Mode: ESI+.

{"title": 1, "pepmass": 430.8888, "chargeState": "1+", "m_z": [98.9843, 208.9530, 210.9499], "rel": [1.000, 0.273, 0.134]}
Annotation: Likely inorganic or metal-containing ion. tR 84.6 min.

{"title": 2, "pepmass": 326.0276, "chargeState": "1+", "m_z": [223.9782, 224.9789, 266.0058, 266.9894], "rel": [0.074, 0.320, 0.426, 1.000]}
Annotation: Likely inorganic or metal-containing ion. This scan alone may not settle the call. tR 83.6 min.

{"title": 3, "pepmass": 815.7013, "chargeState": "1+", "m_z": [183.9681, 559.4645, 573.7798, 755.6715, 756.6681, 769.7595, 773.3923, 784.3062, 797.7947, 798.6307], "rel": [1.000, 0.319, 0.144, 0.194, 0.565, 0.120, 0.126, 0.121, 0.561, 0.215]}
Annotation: Tentative composition C47H96N2O6P+. This scan alone may not settle the call. tR 82.7 min.

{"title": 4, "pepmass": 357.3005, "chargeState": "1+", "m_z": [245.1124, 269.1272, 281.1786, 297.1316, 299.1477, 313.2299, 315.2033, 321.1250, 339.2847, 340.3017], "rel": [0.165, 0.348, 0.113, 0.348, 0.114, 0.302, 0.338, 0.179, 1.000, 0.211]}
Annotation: Tentative composition C21H41O4+. tR 82.9 min.

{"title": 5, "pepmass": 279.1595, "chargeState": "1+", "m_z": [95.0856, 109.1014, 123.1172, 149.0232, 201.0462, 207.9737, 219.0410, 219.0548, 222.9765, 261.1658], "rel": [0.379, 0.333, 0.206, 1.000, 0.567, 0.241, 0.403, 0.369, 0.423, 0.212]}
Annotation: The ion is C16H23O4+. tR 82.9 min.

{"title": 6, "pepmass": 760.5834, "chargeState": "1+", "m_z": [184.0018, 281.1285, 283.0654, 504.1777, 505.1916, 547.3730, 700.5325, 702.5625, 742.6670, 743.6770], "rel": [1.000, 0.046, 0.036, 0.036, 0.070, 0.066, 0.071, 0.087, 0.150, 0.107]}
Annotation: Tentative composition C42H83NO8P+. This scan alone may not settle the call. tR 85.2 min.

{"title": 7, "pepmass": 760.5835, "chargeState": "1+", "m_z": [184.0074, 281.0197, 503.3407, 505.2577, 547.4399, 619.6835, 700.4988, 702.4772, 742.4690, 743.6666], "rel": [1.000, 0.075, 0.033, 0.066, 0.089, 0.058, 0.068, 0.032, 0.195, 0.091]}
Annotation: Tentative composition C42H83NO8P+. This scan alone may not settle the call. tR 83.0 min.

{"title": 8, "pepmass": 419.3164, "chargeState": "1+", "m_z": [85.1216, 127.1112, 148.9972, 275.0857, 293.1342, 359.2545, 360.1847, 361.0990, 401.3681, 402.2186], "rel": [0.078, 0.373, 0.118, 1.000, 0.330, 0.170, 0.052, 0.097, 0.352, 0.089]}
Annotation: Tentative composition C26H43O4+. This scan alone may not settle the call. Some main peaks are unassigned, so the spectrum may be mixed. tR 84.3 min.

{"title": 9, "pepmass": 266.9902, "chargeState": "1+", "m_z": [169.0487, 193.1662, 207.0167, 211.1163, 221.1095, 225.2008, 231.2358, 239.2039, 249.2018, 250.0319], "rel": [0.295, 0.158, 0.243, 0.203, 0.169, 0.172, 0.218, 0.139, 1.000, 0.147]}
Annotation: Likely inorganic or metal-containing ion. This scan alone may not settle the call. tR 84.2 min.

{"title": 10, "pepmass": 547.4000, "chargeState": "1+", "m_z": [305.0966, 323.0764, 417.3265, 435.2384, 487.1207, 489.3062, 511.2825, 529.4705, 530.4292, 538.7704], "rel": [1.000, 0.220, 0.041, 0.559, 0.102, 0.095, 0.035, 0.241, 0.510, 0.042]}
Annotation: The ion is C33H55O6+. This scan alone may not settle the call. Some main peaks are unassigned, so the spectrum may be mixed. tR 82.5 min.

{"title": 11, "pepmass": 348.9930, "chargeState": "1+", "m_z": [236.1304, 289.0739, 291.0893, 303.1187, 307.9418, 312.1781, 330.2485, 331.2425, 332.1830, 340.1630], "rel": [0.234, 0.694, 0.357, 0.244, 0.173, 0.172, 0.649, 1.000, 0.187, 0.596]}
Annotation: Likely inorganic or metal-containing ion. This scan alone may not settle the call. tR 83.4 min.

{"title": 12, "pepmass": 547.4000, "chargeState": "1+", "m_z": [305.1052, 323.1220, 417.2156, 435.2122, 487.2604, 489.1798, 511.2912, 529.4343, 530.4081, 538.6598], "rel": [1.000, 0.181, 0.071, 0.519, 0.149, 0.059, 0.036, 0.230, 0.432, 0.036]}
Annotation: The ion is C33H55O6+. This scan alone may not settle the call. Some main peaks are unassigned, so the spectrum may be mixed. tR 84.6 min.

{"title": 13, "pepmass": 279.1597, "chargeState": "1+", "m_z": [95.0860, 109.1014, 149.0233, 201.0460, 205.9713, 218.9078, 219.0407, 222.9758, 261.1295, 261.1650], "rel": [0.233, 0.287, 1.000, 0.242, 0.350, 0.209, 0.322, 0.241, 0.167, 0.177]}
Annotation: C16H23O4+; most likely C16H22O4 as [M+H]+. No structure assigned. tR 85.0 min.

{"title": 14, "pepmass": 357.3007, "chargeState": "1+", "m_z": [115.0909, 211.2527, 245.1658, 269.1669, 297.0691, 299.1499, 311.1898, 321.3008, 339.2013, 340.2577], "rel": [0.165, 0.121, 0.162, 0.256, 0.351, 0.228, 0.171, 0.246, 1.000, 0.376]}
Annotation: Tentative composition C21H41O4+. This scan alone may not settle the call. tR 84.0 min.

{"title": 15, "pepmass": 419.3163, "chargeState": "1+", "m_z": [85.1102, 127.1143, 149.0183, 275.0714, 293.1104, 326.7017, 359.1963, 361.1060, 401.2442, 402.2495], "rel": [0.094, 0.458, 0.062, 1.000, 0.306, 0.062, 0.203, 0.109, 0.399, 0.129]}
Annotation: Tentative composition C26H43O4+. This scan alone may not settle the call. Some main peaks are unassigned, so the spectrum may be mixed. tR 83.3 min.

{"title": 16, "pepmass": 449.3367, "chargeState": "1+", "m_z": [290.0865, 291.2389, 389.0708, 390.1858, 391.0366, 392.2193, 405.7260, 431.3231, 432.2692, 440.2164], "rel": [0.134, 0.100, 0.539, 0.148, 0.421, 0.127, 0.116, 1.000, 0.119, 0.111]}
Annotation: Tentative composition C26H45N2O4+. This scan alone may not settle the call. tR 84.7 min.

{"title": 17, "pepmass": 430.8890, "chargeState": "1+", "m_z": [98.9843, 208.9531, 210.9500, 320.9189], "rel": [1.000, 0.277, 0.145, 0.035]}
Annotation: Likely inorganic or metal-containing ion. tR 83.5 min.

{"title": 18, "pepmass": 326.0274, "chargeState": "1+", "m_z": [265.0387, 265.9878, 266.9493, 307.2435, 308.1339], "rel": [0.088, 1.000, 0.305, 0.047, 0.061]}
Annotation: Likely inorganic or metal-containing ion. tR 84.7 min.

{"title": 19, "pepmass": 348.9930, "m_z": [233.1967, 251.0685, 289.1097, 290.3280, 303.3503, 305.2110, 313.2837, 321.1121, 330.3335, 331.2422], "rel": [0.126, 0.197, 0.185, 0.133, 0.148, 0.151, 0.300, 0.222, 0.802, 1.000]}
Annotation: Likely inorganic or metal-containing ion. This scan alone may not settle the call. tR 84.5 min.

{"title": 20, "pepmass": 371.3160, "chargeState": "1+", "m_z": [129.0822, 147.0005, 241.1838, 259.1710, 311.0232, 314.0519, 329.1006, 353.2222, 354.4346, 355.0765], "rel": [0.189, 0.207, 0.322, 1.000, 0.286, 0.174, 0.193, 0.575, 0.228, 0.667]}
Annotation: The ion is C22H43O4+. This scan alone may not settle the call. Some main peaks are unassigned, so the spectrum may be mixed. tR 84.1 min.

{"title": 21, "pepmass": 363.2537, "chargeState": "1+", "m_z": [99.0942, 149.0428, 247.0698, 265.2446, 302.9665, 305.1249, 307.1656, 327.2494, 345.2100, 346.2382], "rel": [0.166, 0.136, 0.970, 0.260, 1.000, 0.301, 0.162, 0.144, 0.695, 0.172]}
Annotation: Tentative composition C22H35O4+. This scan alone may not settle the call. Some main peaks are unassigned, so the spectrum may be mixed. tR 83.3 min.

{"title": 22, "pepmass": 774.6382, "chargeState": "1+", "m_z": [184.0016, 714.6274, 731.6686, 756.6869], "rel": [1.000, 0.044, 0.066, 0.112], "label": ["C3H7NO6P+", "", "", ""]}
Annotation: A weak lead: PC O-36:1, C44H88NO7P, [M+H]+. This scan alone may not settle the call. tR 83.3 min.

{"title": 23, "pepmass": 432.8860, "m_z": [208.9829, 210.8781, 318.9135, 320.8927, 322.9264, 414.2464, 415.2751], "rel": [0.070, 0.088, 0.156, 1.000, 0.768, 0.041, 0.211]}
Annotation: Likely inorganic or metal-containing ion. This scan alone may not settle the call. tR 82.9 min.

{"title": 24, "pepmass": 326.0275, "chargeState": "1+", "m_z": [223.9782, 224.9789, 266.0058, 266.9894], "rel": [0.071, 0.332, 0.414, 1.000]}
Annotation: Likely inorganic or metal-containing ion. This scan alone may not settle the call. tR 82.6 min.

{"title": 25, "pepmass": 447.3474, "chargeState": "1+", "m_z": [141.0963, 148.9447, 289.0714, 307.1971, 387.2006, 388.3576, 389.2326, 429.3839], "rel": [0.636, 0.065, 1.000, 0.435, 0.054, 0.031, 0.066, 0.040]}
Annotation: Tentative composition C28H47O4+. This scan alone may not settle the call. Some main peaks are unassigned, so the spectrum may be mixed. tR 83.0 min.

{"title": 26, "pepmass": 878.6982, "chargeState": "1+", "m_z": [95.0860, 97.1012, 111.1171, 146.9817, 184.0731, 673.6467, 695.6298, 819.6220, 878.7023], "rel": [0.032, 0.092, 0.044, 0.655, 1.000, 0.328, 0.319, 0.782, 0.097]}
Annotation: Mass differences fit C3H9N to 819.6220. Fragments with one fitting formula: 97.1012 C7H13+. No confident formula. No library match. tR 84.2 min.

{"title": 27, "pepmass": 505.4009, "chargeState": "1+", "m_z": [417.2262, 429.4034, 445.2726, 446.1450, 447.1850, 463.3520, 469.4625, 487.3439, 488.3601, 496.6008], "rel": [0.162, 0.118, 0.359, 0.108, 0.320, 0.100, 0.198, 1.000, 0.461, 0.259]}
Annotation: Tentative composition C30H53N2O4+. This scan alone may not settle the call. tR 83.2 min.

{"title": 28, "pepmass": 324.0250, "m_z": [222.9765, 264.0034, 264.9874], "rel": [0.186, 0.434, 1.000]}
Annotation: Mass differences fit C2H4O2 to 264.0034. Candidate ion formulas, none certain: C8H16KNO8P+, score 0.44. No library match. tR 84.1 min.

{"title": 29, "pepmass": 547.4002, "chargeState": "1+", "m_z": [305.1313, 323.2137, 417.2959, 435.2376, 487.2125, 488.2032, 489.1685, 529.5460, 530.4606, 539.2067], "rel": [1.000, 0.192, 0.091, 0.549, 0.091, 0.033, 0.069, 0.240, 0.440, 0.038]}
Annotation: The ion is C33H55O6+. This scan alone may not settle the call. Some main peaks are unassigned, so the spectrum may be mixed. tR 83.6 min.

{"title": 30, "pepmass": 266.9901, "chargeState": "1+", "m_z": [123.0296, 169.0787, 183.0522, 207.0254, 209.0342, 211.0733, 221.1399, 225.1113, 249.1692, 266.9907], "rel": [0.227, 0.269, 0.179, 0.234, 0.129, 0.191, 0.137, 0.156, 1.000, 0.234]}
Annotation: Likely inorganic or metal-containing ion. This scan alone may not settle the call. tR 83.1 min.

{"title": 31, "pepmass": 663.4542, "chargeState": "1+", "m_z": [439.2036, 495.2661, 551.3284, 607.3907], "rel": [0.136, 1.000, 0.718, 0.194], "label": ["C26H32O4P+", "C30H40O4P+", "C34H48O4P+", "C38H56O4P+"]}
Annotation: Likely Tris(2,4-di-tert-butylphenyl)phosphate, CC(C)(C)c1ccc(OP(=O)(Oc2ccc(C(C)(C)C)cc2C(C)(C)C)Oc2ccc(C(C)(C)C)cc2C(C)(C)C)c(C(C)(C)C)c1 (C42H63O4P, [M+H]+). tR 83.0 min.
Possible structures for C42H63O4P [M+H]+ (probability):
  Tris(2,4-di-tert-butylphenyl)phosphate, CC(C)(C)c1ccc(OP(=O)(Oc2ccc(C(C)(C)C)cc2C(C)(C)C)Oc2ccc(C(C)(C)C)cc2C(C)(C)C)c(C(C)(C)C)c1 (0.80)
  tris(3,5-ditert-butylphenyl) phosphate, CC(C)(C)c1cc(OP(=O)(Oc2cc(C(C)(C)C)cc(C(C)(C)C)c2)Oc2cc(C(C)(C)C)cc(C(C)(C)C)c2)cc(C(C)(C)C)c1 (0.04)
  other (0.16)

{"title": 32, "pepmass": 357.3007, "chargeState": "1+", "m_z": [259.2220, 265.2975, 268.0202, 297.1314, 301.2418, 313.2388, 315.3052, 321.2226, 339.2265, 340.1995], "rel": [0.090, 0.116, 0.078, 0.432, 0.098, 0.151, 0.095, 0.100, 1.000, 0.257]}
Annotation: Tentative composition C21H41O4+. This scan alone may not settle the call. tR 85.1 min.

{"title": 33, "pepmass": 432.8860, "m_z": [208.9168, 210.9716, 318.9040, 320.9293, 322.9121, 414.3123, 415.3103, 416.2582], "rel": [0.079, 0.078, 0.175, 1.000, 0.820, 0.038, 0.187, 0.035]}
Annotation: Likely inorganic or metal-containing ion. tR 85.0 min.

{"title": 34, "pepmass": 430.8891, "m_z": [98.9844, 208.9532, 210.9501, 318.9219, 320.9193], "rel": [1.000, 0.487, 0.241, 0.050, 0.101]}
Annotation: Likely inorganic or metal-containing ion. tR 82.4 min.

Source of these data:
Organism or sample type: Homo sapiens
Instrument: LTQ Orbitrap Velos
Time: 12 h
Method: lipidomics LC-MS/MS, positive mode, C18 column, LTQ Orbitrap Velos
Strain: Calu-3
Extract: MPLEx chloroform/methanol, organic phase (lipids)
Treatment: mock infection
Material: cultured lung cells, lipid extract
Study: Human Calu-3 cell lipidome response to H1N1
